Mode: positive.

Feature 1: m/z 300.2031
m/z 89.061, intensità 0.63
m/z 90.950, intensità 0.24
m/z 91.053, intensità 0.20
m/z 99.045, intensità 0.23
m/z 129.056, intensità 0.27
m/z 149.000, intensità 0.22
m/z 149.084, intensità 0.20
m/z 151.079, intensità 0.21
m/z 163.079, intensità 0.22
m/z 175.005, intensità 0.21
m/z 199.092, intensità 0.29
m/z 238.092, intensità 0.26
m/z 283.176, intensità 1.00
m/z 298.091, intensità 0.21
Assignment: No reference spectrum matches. Formula: undetermined. Precursor loses NH3 to 283.176. Small ions: 99.045 C5H7O2+, 89.061 C4H9O2+. RT = 2.6 min

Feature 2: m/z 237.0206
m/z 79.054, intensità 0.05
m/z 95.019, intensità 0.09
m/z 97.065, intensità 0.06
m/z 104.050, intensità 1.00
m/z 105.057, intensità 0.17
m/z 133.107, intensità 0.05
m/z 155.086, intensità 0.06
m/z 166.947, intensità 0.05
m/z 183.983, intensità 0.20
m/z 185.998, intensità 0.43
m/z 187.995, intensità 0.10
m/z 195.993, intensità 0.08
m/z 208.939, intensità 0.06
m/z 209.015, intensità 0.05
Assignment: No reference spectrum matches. Formula: undetermined. RT = 2.6 min

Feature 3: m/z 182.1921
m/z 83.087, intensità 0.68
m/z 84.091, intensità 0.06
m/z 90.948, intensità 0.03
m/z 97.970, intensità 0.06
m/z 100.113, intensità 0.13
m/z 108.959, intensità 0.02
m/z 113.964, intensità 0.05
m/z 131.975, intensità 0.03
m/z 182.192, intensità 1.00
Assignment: Ion formula probably C12H24N+. A better scan would help confirm this. RT = 2.6 min.
Fragment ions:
  83.087: C6H11+ loss of C6H13N
  100.113: C6H14N+ loss of C6H10
  182.192: precursor

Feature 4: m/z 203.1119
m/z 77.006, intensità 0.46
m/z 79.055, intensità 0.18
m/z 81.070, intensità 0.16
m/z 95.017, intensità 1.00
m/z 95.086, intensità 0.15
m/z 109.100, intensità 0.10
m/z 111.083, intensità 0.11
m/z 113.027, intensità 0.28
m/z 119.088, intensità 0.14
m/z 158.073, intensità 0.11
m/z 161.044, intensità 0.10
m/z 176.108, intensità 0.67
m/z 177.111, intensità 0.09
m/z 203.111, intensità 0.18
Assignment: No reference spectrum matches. Formula: undetermined. Small ions: 95.086 C7H11+, 81.070 C6H9+. RT = 2.6 min

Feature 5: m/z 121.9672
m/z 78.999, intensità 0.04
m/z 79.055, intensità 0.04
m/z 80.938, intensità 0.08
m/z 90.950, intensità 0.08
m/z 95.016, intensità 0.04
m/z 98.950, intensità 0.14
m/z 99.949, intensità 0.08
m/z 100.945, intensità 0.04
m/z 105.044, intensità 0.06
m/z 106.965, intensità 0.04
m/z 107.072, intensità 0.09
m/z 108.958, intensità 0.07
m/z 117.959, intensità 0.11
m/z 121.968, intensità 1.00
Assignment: Reads as inorganic or metal-containing ion. A better scan would help confirm this. RT = 2.7 min

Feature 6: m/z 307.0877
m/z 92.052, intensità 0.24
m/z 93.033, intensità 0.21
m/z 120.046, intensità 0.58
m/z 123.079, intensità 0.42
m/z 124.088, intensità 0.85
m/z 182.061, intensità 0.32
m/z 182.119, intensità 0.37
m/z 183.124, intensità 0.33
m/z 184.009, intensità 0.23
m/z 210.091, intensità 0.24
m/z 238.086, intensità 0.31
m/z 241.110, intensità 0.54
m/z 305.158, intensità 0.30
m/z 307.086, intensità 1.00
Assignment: Ion formula probably C13H15N4O3S+. RT = 2.7 min.
Structure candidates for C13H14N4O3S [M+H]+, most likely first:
  formylsulfamethin, Cc1cc(NS(=O)(=O)c2ccc(NC=O)cc2)nc(C)n1: 16%
  Cc1cc(C)nc(NS(=O)(=O)c2ccc(NC=O)cc2)n1: 7%
  C=Nc1ccc(S(=O)(=O)Nc2nc(C)cc(C)n2)cc1O (in silico): 7%
  not listed: 70%
Fragment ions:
  92.052: C3H10NS+
  93.033: C6H5O+
  123.079: C8H11O+ loss of C5H4N4O2S
  124.088: C6H10N3+ loss of C7H5NO3S
  241.110: C13H13N4O+ loss of H2O2S
  307.086: precursor

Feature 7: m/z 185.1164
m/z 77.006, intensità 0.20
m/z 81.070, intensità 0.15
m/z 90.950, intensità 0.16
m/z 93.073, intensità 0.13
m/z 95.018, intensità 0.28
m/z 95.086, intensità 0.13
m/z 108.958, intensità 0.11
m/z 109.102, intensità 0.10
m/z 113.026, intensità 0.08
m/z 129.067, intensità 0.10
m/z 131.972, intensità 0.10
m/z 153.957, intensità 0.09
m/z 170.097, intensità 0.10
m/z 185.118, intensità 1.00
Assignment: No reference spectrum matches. Formula: undetermined. Small ions: 109.102 C8H13+, 95.086 C7H11+, 81.070 C6H9+. RT = 2.8 min

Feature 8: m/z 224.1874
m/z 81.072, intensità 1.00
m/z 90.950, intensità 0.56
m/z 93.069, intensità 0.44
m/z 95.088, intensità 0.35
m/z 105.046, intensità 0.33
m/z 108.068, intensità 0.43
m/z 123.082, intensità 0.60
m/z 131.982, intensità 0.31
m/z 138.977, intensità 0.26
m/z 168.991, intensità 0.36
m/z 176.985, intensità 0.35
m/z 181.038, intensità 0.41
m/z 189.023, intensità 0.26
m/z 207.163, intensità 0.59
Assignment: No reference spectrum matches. Formula: undetermined. RT = 2.8 min

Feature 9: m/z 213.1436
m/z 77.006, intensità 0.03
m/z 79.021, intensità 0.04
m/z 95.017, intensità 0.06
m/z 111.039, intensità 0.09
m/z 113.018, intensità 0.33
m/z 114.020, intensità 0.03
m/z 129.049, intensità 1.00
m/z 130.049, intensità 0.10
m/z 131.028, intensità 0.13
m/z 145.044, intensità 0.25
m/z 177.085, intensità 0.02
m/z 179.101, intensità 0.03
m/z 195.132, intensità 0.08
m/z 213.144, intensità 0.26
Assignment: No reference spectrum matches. Candidate ion formulas, none certain: C11H21N2S+, score 0.30. RT = 2.8 min

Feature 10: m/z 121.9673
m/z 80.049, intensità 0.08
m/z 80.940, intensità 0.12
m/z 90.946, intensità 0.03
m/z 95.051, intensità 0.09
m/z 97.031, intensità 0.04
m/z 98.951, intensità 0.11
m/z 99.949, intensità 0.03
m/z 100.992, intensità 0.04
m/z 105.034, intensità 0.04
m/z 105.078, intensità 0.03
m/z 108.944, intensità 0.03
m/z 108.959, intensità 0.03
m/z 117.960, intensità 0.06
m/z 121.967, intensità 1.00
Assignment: Reads as inorganic or metal-containing ion. A better scan would help confirm this. RT = 2.8 min

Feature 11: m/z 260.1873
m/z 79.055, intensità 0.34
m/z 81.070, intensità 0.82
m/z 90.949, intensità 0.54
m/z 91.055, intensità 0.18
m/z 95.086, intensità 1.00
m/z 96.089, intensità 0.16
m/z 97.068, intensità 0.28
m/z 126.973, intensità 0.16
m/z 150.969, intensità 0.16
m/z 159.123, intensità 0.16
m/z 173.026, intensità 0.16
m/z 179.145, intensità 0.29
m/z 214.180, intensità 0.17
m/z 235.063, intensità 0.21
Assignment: Ion formula probably C13H26NO4+. Much of the strong signal is not assigned to this ion. RT = 2.8 min

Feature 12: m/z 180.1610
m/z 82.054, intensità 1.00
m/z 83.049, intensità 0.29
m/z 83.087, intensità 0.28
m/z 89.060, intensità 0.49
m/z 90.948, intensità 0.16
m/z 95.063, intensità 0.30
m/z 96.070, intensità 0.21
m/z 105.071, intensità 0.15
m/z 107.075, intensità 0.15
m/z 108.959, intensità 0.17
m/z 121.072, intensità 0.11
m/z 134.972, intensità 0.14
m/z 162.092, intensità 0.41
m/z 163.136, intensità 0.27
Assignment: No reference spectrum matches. Formula: undetermined. RT = 2.8 min

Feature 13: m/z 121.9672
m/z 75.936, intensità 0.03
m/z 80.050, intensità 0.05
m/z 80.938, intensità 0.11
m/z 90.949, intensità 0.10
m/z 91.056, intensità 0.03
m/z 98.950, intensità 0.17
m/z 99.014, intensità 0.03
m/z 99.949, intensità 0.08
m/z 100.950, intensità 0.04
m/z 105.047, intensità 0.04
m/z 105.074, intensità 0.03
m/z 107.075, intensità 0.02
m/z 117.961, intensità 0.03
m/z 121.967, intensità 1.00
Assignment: Reads as inorganic or metal-containing ion. RT = 2.8 min

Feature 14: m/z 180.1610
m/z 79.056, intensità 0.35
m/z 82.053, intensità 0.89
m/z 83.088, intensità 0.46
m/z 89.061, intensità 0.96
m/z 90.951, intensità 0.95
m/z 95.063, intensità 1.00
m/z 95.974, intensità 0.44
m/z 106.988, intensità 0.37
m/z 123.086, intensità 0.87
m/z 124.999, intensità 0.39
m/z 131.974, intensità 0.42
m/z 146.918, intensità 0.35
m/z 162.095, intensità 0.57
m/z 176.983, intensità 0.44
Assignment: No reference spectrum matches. Formula: undetermined. RT = 2.9 min

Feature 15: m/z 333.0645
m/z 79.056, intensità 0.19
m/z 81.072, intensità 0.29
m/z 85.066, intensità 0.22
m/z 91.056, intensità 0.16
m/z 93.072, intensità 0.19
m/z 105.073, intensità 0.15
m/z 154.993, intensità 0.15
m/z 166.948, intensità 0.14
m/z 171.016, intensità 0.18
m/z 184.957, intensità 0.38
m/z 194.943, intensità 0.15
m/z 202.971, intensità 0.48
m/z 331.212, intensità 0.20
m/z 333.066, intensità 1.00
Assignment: The ion is C12H14N4NaO4S+. This ion alone may not settle the call. RT = 2.9 min

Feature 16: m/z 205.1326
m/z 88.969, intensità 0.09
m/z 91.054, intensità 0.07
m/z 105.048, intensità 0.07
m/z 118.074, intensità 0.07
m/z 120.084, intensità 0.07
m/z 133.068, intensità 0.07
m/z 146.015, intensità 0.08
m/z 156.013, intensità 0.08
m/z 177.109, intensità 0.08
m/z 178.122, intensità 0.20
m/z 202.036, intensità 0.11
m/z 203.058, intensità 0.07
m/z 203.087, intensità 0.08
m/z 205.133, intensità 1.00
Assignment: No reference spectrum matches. Formula: undetermined. Precursor loses HCN to 178.122. RT = 2.9 min

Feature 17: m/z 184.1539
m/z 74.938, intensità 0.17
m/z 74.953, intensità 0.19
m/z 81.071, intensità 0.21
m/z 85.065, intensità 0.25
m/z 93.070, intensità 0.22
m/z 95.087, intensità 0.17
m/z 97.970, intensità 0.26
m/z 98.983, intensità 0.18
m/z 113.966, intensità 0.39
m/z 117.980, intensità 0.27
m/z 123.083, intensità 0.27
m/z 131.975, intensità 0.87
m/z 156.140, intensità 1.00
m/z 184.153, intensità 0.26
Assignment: Reads as inorganic or metal-containing ion. A better scan would help confirm this. RT = 2.9 min

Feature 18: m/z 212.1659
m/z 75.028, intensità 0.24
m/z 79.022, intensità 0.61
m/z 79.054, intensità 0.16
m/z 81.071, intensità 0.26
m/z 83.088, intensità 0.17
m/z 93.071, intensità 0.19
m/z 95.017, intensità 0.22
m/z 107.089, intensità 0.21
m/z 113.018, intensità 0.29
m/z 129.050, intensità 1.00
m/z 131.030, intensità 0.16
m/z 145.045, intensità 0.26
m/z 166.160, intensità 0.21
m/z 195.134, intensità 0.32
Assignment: Ion formula probably C12H22NO2+. Much of the strong signal is not assigned to this ion. RT = 2.9 min

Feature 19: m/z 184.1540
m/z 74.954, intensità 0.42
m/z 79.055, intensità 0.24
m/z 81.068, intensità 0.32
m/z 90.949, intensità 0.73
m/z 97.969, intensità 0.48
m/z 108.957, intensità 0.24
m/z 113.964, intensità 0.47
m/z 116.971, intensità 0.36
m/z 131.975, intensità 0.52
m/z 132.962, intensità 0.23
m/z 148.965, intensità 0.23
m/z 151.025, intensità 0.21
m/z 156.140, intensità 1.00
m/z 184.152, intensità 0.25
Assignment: Reads as inorganic or metal-containing ion. A better scan would help confirm this. RT = 2.9 min

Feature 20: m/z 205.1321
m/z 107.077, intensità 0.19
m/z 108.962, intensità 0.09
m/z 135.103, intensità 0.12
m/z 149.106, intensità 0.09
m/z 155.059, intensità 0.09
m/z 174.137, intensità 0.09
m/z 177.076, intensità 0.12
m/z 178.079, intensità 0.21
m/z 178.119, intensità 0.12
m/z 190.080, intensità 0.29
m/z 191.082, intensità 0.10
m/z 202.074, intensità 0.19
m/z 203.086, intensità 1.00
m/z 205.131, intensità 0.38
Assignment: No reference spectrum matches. Formula: undetermined. RT = 2.9 min

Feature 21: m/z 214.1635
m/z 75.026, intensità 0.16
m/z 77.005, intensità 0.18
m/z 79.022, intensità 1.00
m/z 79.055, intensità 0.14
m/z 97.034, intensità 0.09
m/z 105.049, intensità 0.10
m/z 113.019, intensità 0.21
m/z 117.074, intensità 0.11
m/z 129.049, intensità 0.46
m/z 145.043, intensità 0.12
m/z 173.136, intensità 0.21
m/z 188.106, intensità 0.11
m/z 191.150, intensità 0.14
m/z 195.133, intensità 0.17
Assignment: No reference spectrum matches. Formula: undetermined. RT = 2.9 min

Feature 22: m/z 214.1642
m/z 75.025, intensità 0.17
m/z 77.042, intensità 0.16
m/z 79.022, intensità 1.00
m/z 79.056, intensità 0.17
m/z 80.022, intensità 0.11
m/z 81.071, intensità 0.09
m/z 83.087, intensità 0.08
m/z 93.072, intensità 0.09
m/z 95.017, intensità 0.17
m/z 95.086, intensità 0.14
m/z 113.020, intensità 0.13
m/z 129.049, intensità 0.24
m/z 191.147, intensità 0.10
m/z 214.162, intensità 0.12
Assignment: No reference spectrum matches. Formula: undetermined. Small ions: 81.071 C6H9+. RT = 2.9 min

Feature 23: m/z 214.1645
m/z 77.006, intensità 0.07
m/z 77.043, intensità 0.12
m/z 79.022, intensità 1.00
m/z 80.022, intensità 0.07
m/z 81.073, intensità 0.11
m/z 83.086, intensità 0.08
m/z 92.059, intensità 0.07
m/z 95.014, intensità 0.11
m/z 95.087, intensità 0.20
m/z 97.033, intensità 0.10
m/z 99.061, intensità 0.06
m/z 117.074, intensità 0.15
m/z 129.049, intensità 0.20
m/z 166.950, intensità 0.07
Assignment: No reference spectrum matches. Formula: undetermined. Small ions: 95.087 C7H11+, 83.086 C6H11+. RT = 3.0 min

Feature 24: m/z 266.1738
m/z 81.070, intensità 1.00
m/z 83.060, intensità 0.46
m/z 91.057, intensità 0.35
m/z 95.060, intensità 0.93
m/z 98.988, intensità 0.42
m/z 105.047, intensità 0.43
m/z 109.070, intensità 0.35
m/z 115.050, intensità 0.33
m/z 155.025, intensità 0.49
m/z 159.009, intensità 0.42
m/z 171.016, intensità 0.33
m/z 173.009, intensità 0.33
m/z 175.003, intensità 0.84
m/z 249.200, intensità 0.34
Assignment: Ion formula probably C15H24NO3+. A better scan would help confirm this. Much of the strong signal is not assigned to this ion. RT = 3.0 min

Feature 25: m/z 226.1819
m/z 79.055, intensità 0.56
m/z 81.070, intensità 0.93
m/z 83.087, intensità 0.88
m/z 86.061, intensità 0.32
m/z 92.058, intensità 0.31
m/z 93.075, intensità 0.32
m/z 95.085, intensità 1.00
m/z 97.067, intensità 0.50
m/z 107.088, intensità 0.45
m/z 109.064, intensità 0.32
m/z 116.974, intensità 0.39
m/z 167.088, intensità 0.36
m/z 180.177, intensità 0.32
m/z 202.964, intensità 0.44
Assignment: Ion formula probably C13H24NO2+. RT = 3.0 min

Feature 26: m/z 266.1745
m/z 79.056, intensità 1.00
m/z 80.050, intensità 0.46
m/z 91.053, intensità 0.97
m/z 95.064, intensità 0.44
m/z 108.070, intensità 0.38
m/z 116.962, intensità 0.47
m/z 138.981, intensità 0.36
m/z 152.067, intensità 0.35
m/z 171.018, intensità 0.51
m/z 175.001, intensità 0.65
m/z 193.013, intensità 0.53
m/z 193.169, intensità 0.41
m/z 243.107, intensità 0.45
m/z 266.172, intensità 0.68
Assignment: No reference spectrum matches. Formula: undetermined. Small ions: 80.050 C5H6N+, 79.056 C6H7+. RT = 3.0 min

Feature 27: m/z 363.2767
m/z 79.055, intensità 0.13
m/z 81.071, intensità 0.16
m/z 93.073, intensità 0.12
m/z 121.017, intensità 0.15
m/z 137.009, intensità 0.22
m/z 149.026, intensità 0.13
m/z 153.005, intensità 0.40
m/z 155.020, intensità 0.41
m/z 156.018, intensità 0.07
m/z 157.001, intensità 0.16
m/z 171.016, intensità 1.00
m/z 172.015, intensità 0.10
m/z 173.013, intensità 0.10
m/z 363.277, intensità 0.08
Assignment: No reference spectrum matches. Formula: undetermined. Small ions: 81.071 C6H9+, 79.055 C6H7+. RT = 3.0 min

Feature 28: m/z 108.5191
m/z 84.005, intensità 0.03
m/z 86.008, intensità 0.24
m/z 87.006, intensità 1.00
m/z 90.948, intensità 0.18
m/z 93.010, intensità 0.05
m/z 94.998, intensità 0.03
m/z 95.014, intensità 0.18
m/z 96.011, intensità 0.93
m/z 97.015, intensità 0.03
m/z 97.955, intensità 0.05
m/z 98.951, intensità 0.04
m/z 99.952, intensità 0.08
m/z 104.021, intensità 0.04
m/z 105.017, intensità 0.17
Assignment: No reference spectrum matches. Formula: undetermined. RT = 3.0 min

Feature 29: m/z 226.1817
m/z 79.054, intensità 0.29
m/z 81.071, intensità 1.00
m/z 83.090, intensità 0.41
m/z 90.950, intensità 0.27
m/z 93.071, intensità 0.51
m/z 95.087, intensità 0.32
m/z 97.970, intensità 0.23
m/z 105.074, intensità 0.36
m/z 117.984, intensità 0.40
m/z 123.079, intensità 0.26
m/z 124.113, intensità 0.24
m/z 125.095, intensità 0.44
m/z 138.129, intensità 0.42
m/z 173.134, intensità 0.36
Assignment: Ion formula probably C13H24NO2+. A better scan would help confirm this. Much of the strong signal is not assigned to this ion. RT = 3.0 min

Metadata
Acquired on: maXis
Sample metadata: run type: blank
Project: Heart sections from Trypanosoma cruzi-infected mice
